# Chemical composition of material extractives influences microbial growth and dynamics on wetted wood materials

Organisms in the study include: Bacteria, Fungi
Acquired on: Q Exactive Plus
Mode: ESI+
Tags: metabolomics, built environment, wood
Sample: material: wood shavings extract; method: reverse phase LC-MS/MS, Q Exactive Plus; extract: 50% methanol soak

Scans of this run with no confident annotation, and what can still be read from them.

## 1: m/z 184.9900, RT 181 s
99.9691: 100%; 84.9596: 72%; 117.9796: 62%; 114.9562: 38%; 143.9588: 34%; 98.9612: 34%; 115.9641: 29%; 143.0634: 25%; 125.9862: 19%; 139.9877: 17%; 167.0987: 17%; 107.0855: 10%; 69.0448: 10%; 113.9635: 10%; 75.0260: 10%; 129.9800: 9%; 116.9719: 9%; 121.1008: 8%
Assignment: Reads as inorganic or metal-containing ion. Confidence 0.80.

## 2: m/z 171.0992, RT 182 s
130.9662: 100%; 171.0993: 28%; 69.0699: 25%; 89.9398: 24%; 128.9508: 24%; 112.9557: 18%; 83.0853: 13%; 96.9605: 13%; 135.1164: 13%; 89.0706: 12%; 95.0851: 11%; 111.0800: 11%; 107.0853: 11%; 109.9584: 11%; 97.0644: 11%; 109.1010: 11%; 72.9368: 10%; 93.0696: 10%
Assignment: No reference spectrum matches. No confident formula.

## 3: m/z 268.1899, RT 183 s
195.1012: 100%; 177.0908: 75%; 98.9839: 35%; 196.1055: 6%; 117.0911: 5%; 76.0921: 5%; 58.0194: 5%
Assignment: The ion is C15H26NO3+. Some main peaks are unassigned, so the spectrum may be mixed.

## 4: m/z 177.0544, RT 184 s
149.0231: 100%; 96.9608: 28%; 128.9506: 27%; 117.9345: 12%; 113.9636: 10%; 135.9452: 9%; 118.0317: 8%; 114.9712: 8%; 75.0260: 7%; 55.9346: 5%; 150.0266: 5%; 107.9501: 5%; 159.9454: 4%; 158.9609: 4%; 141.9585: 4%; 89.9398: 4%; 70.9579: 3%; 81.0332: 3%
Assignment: Tentatively Monoethyl phthalate, CCOC(=O)c1ccccc1C(=O)O (C10H10O4, [M+H-H2O]+). Confidence 0.52.
Peaks:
- 149.0231: C8H5O3+ loss of C2H4
Ranked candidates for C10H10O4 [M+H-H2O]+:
- Monoethyl phthalate, CCOC(=O)c1ccccc1C(=O)O: 0.52
- something else: 0.48

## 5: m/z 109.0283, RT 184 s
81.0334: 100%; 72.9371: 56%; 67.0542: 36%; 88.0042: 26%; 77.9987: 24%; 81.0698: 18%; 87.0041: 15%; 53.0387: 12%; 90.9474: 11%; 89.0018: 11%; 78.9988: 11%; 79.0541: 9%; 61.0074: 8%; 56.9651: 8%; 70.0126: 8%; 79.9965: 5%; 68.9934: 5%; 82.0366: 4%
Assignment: The ion is C6H5O2+.

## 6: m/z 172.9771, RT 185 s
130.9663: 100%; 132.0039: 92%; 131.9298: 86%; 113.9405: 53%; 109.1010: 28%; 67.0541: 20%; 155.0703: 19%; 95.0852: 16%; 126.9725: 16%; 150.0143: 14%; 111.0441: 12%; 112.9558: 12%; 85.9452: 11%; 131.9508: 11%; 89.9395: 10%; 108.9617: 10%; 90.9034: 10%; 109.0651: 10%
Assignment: Probably not a sample metabolite as such: iron adduct ion, FeC4H7NO3+. Confidence 0.96.

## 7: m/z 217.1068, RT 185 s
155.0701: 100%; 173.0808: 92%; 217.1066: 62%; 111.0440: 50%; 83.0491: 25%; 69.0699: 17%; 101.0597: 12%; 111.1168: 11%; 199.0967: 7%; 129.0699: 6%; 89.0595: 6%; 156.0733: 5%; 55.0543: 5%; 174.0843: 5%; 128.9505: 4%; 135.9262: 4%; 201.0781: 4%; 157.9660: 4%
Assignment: Tentatively Lactone G (AA-DEG), O=C1CCCCC(=O)OCCOCCO1 (C10H16O5, [M+H]+). Confidence 0.61.
Peaks:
- 217.1066: C10H17O5+ (precursor)
- 199.0967: C10H15O4+ loss of H2O
- 173.0808: C8H13O4+ loss of C2H4O
- 155.0701: C8H11O3+ loss of C2H6O2
- 111.1168: C8H15+ loss of C2H2O5
- 111.0440: C6H7O2+ loss of C4H10O3
- 101.0597: C5H9O2+ loss of C5H8O3
- 89.0595: C4H9O2+ loss of C6H8O3
- 83.0491: C5H7O+ loss of C5H10O4
- 69.0699: C5H9+ loss of C5H8O5
- 55.0543: C4H7+ loss of C6H10O5
Ranked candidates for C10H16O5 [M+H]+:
- Lactone G (AA-DEG), O=C1CCCCC(=O)OCCOCCO1: 0.61
- something else: 0.39

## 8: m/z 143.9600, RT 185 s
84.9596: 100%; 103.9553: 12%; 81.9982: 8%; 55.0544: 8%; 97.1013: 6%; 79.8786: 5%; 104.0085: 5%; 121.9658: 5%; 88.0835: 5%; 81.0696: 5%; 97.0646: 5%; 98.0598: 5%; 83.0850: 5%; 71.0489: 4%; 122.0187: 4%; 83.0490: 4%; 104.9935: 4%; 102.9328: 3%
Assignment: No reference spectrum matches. No confident formula.

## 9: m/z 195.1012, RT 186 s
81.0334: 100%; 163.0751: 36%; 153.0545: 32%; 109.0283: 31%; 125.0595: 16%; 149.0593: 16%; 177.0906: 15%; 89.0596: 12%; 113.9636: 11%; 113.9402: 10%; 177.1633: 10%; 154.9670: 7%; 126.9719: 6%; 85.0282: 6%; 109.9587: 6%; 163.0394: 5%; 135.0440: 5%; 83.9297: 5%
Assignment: Ion C11H15O3+, likely [M+H]+ of C11H14O3; structure open. Confidence 0.79.
Peaks:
- 177.0906: C11H13O2+ loss of H2O
- 163.0751: C10H11O2+ loss of CH4O
- 153.0545: C8H9O3+ loss of C3H6
- 149.0593: C9H9O2+ loss of C2H6O
- 135.0440: C8H7O2+ loss of C3H8O
- 125.0595: C7H9O2+ loss of C4H6O
- 109.0283: C6H5O2+ loss of C5H10O
- 85.0282: C4H5O2+ loss of C7H10O
- 81.0334: C5H5O+ loss of C6H10O2

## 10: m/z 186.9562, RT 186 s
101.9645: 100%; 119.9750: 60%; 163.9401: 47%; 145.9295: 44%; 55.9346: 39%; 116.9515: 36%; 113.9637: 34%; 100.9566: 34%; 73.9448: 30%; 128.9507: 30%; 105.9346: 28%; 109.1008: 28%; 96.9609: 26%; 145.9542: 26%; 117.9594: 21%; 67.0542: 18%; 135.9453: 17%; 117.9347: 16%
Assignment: Reads as inorganic or metal-containing ion. Confidence 0.80.

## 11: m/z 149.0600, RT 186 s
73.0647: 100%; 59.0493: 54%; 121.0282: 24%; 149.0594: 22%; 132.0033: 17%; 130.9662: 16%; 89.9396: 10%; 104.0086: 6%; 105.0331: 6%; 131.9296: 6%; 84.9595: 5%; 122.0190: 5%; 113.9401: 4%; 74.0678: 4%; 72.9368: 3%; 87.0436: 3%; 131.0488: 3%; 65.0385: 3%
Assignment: The ion is C9H9O2+.

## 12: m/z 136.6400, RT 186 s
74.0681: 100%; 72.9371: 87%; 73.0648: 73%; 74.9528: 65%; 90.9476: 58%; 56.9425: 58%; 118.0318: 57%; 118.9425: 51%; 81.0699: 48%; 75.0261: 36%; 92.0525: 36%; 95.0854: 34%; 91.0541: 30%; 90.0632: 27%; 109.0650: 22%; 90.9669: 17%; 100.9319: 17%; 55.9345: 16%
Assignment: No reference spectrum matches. No confident formula.

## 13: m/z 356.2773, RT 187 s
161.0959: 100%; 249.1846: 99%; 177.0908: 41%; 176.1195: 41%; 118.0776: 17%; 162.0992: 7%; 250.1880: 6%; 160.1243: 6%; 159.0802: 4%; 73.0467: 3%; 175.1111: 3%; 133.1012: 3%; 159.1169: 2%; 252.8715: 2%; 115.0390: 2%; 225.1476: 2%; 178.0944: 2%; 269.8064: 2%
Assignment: Tentatively 1,4-bis(2-tert-butylperoxypropan-2-yl)benzene, CC(C)(C)OOC(C)(C)c1ccc(C(C)(C)OOC(C)(C)C)cc1 (C20H34O4, [M+NH4]+). Confidence 0.57.
Peaks:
- 177.0908: C11H13O2+ loss of C9H25NO2
- 161.0959: C11H13O+ loss of C9H25NO3
Ranked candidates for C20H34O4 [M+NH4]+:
- 1,4-bis(2-tert-butylperoxypropan-2-yl)benzene, CC(C)(C)OOC(C)(C)c1ccc(C(C)(C)OOC(C)(C)C)cc1: 0.57
- something else: 0.43

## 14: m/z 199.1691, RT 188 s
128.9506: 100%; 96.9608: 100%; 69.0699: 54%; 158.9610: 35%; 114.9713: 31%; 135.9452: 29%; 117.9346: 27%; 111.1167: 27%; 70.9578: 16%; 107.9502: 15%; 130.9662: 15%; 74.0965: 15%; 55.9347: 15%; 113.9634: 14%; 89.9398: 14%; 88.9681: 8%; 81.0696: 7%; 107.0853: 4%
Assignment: Tentative composition C12H23O2+. Some main peaks are unassigned, so the spectrum may be mixed.

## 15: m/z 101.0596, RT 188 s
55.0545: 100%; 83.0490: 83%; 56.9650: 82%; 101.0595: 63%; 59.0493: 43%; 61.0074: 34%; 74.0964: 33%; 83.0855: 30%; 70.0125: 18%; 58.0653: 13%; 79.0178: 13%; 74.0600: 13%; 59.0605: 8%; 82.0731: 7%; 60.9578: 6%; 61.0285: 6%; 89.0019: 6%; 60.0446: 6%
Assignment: The ion is C5H9O2+. A better scan would help confirm this.

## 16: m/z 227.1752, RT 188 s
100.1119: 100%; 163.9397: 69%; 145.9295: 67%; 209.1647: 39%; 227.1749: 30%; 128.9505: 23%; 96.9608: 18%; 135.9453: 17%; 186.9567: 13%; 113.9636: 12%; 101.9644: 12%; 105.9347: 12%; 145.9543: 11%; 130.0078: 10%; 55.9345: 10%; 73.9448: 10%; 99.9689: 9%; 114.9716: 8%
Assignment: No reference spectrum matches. No confident formula. Mass differences fit H2O to 209.1647. By mass alone: 100.1119 C6H14N+.

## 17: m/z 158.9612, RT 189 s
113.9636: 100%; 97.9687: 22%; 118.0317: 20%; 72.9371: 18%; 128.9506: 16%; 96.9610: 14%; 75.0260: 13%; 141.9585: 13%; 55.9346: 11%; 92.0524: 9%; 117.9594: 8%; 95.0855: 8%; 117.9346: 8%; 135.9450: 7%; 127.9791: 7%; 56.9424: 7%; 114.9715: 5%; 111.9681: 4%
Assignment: Reads as inorganic or metal-containing ion. Confidence 0.80.

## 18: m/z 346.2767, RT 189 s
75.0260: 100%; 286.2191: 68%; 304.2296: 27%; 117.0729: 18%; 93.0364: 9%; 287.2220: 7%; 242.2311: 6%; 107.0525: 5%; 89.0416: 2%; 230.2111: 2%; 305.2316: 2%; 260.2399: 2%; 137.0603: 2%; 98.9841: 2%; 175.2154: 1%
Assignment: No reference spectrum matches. Ranked ion formulas (unconfirmed): C19H40NO2S+ (score 0.21, explains 81%). Mass differences fit C3H6 to 304.2296.

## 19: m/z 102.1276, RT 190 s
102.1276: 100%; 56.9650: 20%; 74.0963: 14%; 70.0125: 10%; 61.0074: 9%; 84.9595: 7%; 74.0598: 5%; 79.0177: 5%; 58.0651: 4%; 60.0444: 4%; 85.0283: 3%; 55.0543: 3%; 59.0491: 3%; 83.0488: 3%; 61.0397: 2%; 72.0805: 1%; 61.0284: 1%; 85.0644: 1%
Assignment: The ion is C6H16N+.

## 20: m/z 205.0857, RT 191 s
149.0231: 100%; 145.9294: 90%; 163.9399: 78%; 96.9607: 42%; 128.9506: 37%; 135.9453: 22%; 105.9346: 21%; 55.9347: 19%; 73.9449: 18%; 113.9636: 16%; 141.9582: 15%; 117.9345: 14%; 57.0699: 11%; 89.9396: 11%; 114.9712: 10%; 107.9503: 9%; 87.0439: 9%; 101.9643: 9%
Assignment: Tentatively Monobutyl phthalate, CCCCOC(=O)c1ccccc1C(=O)O (C12H14O4, [M+H-H2O]+). Some main peaks are unassigned, so the spectrum may be mixed.

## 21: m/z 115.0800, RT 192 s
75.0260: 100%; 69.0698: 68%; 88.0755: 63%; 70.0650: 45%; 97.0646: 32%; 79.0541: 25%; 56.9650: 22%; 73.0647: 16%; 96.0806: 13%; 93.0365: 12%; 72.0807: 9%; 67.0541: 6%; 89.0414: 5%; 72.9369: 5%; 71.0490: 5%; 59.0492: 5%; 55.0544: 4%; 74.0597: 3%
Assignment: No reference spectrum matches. No confident formula.

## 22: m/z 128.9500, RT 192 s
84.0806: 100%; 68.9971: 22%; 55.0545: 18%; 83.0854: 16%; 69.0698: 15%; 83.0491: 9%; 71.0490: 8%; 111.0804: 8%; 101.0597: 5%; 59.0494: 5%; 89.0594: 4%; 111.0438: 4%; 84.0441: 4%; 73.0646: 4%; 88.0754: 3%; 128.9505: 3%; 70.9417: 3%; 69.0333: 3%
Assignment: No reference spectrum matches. No confident formula.

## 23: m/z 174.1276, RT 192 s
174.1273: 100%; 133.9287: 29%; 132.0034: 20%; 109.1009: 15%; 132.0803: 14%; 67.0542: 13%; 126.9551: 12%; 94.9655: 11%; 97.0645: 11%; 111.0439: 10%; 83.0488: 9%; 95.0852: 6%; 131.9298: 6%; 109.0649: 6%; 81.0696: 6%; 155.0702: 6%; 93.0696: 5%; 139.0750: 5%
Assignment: Tentative composition C12H16N+. A better scan would help confirm this.

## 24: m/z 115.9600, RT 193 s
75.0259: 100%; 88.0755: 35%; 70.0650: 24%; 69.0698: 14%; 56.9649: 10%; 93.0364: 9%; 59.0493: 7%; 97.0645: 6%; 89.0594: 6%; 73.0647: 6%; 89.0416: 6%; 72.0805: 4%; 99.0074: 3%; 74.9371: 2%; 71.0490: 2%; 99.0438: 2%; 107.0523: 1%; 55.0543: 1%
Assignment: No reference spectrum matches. No confident formula.

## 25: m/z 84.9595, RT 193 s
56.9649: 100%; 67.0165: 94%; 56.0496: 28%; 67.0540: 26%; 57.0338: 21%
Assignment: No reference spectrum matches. No confident formula. Mass differences fit CO to 56.9649.
